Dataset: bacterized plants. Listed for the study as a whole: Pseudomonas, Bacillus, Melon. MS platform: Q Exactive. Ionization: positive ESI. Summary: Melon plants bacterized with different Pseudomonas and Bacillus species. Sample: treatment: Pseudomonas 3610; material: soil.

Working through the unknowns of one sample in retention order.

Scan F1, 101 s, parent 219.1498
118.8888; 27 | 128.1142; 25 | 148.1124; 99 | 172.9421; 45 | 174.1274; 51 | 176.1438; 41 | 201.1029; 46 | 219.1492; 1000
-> Likely formula C13H18N2O ([M+H]+, ion C13H19N2O+). This scan alone may not settle the call. (p = 0.79).
Fragment ions: 219.1492: precursor | 176.1438: C12H18N+ (HNCO lost) | 174.1274: C12H16N+ (CH3NO lost) | 148.1124: C10H14N+ (C3H5NO lost)

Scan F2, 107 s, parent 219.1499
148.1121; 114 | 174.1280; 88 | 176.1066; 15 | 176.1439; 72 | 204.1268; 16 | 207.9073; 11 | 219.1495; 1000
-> Likely formula C13H18N2O ([M+H]+, ion C13H19N2O+). (p = 0.71).
Fragment ions: 219.1495: precursor | 176.1439: C12H18N+ (HNCO lost) | 176.1066: C11H14NO+ (C2H5N lost) | 174.1280: C12H16N+ (CH3NO lost) | 148.1121: C10H14N+ (C3H5NO lost)

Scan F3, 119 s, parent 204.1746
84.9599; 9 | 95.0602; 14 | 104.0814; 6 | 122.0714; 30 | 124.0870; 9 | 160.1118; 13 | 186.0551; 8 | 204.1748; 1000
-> Composition C14H22N+; not identified further. This scan alone may not settle the call.

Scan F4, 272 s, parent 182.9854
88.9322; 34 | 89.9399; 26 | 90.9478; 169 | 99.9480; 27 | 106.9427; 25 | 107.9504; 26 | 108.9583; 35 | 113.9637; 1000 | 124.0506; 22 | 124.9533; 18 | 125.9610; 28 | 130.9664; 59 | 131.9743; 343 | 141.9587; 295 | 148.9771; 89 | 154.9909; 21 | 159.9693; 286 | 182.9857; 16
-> Reads as inorganic or metal-containing ion. (p = 0.80)

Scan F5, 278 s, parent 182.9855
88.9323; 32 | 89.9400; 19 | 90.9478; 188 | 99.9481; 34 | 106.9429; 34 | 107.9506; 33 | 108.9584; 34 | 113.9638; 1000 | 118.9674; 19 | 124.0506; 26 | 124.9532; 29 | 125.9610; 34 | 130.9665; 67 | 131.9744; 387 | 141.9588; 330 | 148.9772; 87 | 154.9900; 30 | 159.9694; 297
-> Reads as inorganic or metal-containing ion. (p = 0.80)

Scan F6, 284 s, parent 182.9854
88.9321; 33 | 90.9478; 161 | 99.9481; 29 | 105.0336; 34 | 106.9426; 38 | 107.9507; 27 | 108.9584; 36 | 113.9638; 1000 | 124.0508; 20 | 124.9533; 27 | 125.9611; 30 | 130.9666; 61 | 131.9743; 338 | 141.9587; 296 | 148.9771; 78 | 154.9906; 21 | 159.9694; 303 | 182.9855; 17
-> Reads as inorganic or metal-containing ion. (p = 0.80)

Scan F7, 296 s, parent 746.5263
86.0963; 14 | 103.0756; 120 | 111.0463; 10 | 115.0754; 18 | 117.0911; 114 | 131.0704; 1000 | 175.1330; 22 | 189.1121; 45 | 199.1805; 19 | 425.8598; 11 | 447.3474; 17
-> Likely formula C36H72O14 ([M+NH4]+, ion C36H76NO14+). (p = 0.74).
Fragment ions: 189.1121: C9H17O4+ | 131.0704: C6H11O3+ | 117.0911: C6H13O2+ | 103.0756: C5H11O2+
Chance of each structure for C36H72O14 [M+NH4]+: CC(O)COC(C)COC(C)COC(C)COC(C)COC(C)COC(C)COC(C)COC(C)COC(C)COC(C)COC(C)C(=O)O (in silico) 0.10 | CC(O)COC(C)COC(C)COC(C)COC(C)COC(C)COC(C)COC(C)COC(C)COC(C)COC(C)COCCC(=O)O 0.05 | none of these 0.85

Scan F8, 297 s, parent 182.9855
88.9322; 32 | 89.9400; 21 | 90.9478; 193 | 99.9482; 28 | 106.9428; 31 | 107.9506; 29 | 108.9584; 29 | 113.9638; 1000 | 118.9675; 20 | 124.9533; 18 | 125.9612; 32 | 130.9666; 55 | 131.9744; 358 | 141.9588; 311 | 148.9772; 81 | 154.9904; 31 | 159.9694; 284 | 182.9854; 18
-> Reads as inorganic or metal-containing ion. (p = 0.80)
